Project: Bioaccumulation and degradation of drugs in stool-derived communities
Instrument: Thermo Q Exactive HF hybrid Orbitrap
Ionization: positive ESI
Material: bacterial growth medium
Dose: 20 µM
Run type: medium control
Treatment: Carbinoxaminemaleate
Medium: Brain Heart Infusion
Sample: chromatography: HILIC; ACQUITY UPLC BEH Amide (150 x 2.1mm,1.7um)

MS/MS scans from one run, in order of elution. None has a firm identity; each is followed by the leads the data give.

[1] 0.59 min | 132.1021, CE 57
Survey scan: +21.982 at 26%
mass_to_charge:69.0705 | i:71 | label:C5H9+ loss of CH5NO2; mass_to_charge:86.0969 | i:999 | label:C5H12N+ loss of CH2O2
Assignment: [M+H]+ of C6H13NO2; a weak lead is Isoleucine, CCC(C)C(N)C(=O)O or something close to it. Class: Carboxylic acids and derivatives. (p = 0.53).
Chance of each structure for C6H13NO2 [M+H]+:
  Isoleucine, CCC(C)C(N)C(=O)O: 0.53
  Leucine, CC(C)CC(N)C(=O)O: 0.09
  Norleucine, CCCCC(N)C(=O)O: 0.03
  other: 0.35

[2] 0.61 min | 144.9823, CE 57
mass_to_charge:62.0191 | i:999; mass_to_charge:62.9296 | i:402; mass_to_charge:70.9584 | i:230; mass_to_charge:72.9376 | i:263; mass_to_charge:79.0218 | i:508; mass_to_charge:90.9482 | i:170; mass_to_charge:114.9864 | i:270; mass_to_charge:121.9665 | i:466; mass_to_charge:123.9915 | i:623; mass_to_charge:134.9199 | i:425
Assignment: Likely inorganic or metal-containing ion. This scan alone may not settle the call. (p = 0.78) The spectrum may be mixed.

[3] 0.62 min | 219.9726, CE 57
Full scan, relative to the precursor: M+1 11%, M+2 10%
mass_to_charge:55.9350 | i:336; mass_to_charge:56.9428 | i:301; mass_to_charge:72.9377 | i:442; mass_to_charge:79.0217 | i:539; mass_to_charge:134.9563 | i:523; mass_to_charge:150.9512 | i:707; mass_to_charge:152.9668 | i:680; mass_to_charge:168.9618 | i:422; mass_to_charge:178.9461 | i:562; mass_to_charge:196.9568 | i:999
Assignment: Likely inorganic or metal-containing ion. (p = 0.80)

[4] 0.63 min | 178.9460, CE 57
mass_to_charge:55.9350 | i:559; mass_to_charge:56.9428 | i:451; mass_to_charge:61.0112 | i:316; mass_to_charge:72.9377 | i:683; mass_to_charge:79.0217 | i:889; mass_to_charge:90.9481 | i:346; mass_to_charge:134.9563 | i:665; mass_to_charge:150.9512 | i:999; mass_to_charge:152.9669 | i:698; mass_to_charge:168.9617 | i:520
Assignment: Likely inorganic or metal-containing ion. (p = 0.80)

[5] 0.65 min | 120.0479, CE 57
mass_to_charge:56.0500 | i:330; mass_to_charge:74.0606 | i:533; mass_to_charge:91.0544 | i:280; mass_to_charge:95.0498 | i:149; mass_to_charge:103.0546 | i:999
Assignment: Ion formula C4H10NOS+; adduct and structure open. Another ion of the same compound would help confirm this.

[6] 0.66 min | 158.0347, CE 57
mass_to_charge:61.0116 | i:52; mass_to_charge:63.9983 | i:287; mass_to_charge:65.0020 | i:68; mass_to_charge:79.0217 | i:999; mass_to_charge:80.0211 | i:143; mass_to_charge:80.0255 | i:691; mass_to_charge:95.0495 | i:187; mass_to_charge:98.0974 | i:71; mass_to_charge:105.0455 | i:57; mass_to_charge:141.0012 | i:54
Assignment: Low-mass fragments fit 105.0455 C6H5N2+, 95.0495 C6H7O+. The spectrum may be mixed.

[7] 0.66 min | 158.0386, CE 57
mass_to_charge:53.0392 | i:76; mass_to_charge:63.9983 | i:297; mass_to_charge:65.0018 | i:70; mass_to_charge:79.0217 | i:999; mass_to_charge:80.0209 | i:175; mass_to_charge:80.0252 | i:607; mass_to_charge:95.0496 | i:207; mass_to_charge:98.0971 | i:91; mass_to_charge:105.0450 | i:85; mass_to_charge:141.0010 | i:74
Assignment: Ion formula C4H13O2S2+; adduct and structure open. The selected precursor is its M+1 isotope peak. (p = 0.96)

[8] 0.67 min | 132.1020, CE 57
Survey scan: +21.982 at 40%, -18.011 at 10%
mass_to_charge:69.0705 | i:60 | label:C5H9+ loss of CH5NO2; mass_to_charge:86.0969 | i:999 | label:C5H12N+ loss of CH2O2; mass_to_charge:132.1019 | i:26 | label:precursor
Assignment: C6H14NO2+; most likely C6H13NO2 as [M+H]+. No structure assigned. Class: Carboxylic acids and derivatives. (p = 0.86).
Chance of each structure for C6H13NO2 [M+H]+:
  Norleucine, CCCCC(N)C(=O)O: 0.30
  Leucine, CC(C)CC(N)C(=O)O: 0.12
  Isoleucine, CCC(C)C(N)C(=O)O: 0.04
  other: 0.54

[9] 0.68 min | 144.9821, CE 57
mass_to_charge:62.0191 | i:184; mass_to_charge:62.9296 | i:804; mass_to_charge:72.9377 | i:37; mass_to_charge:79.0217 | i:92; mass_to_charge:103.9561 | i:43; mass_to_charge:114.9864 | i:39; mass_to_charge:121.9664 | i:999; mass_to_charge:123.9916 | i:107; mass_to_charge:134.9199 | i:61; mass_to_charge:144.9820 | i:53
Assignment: Likely inorganic or metal-containing ion. (p = 0.80)

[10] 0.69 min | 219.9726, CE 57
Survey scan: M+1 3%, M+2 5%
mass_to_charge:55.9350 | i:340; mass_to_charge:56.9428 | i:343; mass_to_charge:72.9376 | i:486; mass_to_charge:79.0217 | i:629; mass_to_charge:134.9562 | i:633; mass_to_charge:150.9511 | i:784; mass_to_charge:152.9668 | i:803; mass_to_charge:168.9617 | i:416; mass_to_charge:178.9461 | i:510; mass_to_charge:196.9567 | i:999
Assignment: Likely inorganic or metal-containing ion. (p = 0.80)

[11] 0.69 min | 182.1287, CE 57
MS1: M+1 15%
mass_to_charge:68.0500 | i:42 | label:C4H6N+ loss of C5H10N2O; mass_to_charge:70.0657 | i:52 | label:C4H8N+ loss of C5H8N2O; mass_to_charge:112.1124 | i:37 | label:C7H14N+ loss of C2H2N2O; mass_to_charge:124.0507 | i:261 | label:C5H6N3O+ loss of C4H10; mass_to_charge:126.0664 | i:166 | label:C5H8N3O+ loss of C4H8; mass_to_charge:136.0757 | i:35 | label:C8H10NO+ loss of CH6N2; mass_to_charge:139.0741 | i:303 | label:C6H9N3O+•; mass_to_charge:140.0819 | i:92 | label:C6H10N3O+ loss of C3H6; mass_to_charge:164.0708 | i:33; mass_to_charge:182.1290 | i:999 | label:precursor
Assignment: C9H16N3O+; most likely C9H15N3O as [M+H]+. No structure assigned. (p = 0.88)

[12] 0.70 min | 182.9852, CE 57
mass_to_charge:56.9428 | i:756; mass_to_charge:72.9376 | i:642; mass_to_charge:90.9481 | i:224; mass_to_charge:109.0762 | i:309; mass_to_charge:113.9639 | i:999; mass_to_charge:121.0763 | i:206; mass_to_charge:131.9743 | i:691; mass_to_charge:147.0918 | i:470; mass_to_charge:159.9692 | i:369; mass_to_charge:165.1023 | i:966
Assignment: Likely inorganic or metal-containing ion. (p = 0.80)

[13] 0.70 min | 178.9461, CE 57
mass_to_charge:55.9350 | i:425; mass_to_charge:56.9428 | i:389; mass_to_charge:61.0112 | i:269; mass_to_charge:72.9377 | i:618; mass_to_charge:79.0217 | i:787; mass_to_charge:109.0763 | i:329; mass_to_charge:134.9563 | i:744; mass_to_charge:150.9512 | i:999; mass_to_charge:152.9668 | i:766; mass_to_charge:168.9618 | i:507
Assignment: Likely inorganic or metal-containing ion. (p = 0.80)

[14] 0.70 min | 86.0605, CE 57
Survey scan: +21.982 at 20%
mass_to_charge:57.0579 | i:7; mass_to_charge:68.0500 | i:11 | label:C4H6N+ loss of H2O; mass_to_charge:69.0341 | i:86 | label:C4H5O+ loss of NH3; mass_to_charge:69.0704 | i:11; mass_to_charge:86.0605 | i:999 | label:precursor
Assignment: [M+H]+ of C4H7NO; a weak lead is 2-Pyrrolidinone, OC1=NCCC1 or something close to it. (p = 0.66).
Chance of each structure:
  2-Pyrrolidinone, OC1=NCCC1 as [M+H]+: 0.44
  gamma-Aminobutyric acid, NCCCC(=O)O as [M+H-H2O]+: 0.05
  other: 0.51

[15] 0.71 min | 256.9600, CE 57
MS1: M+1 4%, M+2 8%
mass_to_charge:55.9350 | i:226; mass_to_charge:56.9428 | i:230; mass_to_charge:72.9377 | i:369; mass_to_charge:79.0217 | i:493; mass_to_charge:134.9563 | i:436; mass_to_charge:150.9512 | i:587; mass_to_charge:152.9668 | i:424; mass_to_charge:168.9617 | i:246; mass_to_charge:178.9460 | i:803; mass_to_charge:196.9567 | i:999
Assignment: Likely inorganic or metal-containing ion. (p = 0.80)

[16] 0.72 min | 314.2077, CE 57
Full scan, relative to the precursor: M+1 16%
mass_to_charge:56.0501 | i:358 | label:C3H6N+; mass_to_charge:69.0704 | i:186 | label:C5H9+; mass_to_charge:72.0813 | i:172 | label:C4H10N+; mass_to_charge:86.0970 | i:210 | label:C5H12N+; mass_to_charge:98.0969 | i:252 | label:C6H12N+; mass_to_charge:112.1124 | i:257 | label:C7H14N+; mass_to_charge:155.1180 | i:418 | label:C8H15N2O+ loss of C7H13NO3; mass_to_charge:197.1287 | i:473 | label:C10H17N2O2+ loss of C5H11NO2; mass_to_charge:201.1236 | i:999 | label:C9H17N2O3+ loss of C6H11NO; mass_to_charge:314.2076 | i:314 | label:precursor
Assignment: C15H28N3O4+; most likely C15H27N3O4 as [M+H]+. No structure assigned. (p = 0.79)

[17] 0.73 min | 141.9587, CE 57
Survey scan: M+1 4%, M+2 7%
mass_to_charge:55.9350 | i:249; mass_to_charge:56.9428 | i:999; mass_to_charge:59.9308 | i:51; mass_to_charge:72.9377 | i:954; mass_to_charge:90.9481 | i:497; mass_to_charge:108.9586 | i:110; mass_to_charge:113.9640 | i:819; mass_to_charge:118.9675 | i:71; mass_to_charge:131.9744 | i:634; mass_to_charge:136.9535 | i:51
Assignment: Likely inorganic or metal-containing ion. (p = 0.80)

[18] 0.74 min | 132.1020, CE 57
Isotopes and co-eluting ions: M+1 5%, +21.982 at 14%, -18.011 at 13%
mass_to_charge:69.0705 | i:81 | label:C5H9+ loss of CH5NO2; mass_to_charge:86.0605 | i:38; mass_to_charge:86.0969 | i:999 | label:C5H12N+ loss of CH2O2
Assignment: [M+H]+ of C6H13NO2; a weak lead is Isoleucine, CCC(C)C(N)C(=O)O or something close to it. Class: Carboxylic acids and derivatives. (p = 0.53).
Chance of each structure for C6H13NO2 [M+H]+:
  Isoleucine, CCC(C)C(N)C(=O)O: 0.53
  Leucine, CC(C)CC(N)C(=O)O: 0.09
  Norleucine, CCCCC(N)C(=O)O: 0.03
  other: 0.35

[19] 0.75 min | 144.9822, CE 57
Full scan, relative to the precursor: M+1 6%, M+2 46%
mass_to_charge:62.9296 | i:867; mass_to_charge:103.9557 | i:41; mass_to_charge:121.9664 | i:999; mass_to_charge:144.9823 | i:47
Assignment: Likely inorganic or metal-containing ion. (p = 0.80)

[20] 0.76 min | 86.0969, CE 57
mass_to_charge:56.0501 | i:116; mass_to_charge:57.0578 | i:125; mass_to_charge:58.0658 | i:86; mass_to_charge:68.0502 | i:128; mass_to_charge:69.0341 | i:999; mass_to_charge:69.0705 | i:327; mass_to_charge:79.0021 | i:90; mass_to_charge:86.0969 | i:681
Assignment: Neutral losses: NH3 to 69.0705. Low-mass fragments fit 69.0705 C5H9+, 56.0501 C3H6N+. The spectrum may be mixed.

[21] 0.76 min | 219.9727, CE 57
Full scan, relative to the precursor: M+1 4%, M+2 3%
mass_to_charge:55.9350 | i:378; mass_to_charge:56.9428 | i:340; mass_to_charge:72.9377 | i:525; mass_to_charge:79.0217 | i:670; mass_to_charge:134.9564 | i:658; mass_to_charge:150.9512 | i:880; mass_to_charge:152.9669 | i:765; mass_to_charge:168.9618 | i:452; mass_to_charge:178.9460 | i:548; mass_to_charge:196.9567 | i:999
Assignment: Likely inorganic or metal-containing ion. (p = 0.80)

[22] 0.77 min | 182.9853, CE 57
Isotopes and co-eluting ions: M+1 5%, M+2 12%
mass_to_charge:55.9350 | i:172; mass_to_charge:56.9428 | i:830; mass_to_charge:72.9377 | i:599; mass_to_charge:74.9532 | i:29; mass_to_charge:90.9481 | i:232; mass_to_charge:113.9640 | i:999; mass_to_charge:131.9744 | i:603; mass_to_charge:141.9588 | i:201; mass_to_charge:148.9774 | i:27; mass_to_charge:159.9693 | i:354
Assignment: Likely inorganic or metal-containing ion. (p = 0.80)

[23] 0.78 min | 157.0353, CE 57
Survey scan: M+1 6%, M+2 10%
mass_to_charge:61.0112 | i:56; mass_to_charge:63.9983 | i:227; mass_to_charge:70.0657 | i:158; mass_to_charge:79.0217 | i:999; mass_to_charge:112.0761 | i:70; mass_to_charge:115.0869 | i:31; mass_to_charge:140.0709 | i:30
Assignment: Possibly a dimer of the ion at 79.0217.

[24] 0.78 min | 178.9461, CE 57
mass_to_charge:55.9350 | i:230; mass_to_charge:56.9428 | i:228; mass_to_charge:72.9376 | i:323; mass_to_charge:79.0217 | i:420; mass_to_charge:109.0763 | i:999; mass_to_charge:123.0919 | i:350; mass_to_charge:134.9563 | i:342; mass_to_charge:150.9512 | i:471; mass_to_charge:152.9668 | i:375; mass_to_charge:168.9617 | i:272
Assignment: Likely iron adduct ion: FeC3H7O3S+. (p = 0.97) The spectrum may be mixed.

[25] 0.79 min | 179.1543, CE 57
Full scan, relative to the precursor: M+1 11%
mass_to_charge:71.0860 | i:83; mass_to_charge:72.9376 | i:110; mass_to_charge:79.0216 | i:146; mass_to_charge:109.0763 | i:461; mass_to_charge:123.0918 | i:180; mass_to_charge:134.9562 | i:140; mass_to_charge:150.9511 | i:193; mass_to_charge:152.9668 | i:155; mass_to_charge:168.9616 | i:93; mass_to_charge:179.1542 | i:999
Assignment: Ion formula probably C11H19N2+.

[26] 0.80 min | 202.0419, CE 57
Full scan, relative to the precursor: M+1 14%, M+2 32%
mass_to_charge:139.0542 | i:25; mass_to_charge:166.0653 | i:110 | label:C12H8N+ loss of HCl; mass_to_charge:167.0729 | i:999 | label:C12H9N+•; mass_to_charge:202.0418 | i:671 | label:precursor
Assignment: C12H9ClN+; most likely C12H8ClN as [M+H]+. No structure assigned. (p = 0.90)

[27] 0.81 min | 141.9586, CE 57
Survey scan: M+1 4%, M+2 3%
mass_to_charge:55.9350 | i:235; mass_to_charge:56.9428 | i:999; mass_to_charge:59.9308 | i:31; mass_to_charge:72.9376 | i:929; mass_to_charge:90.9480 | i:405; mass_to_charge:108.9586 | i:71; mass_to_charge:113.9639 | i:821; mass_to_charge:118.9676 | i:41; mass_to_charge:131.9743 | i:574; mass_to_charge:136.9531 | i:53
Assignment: Likely inorganic or metal-containing ion. (p = 0.80)

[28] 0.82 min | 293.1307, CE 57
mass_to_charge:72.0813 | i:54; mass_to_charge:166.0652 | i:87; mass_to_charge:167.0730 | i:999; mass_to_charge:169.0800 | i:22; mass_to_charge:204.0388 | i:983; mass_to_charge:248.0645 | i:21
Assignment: Ion formula probably C18H22KO+. Another ion of the same compound would help confirm this. Some main peaks are unassigned, so the spectrum may be mixed. The spectrum may be mixed.

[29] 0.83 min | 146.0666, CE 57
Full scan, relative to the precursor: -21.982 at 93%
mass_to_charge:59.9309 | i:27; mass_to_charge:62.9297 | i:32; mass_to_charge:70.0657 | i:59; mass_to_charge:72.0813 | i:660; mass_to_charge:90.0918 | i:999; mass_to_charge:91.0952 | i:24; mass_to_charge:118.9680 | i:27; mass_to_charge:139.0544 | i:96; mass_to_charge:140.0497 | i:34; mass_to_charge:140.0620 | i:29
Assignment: No confident match or formula.

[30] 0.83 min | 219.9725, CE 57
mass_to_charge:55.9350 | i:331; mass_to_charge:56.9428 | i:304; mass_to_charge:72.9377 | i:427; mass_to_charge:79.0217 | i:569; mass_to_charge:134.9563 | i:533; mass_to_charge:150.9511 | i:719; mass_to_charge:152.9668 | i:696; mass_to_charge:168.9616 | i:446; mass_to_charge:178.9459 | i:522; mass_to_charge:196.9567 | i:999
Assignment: Likely inorganic or metal-containing ion. (p = 0.80)
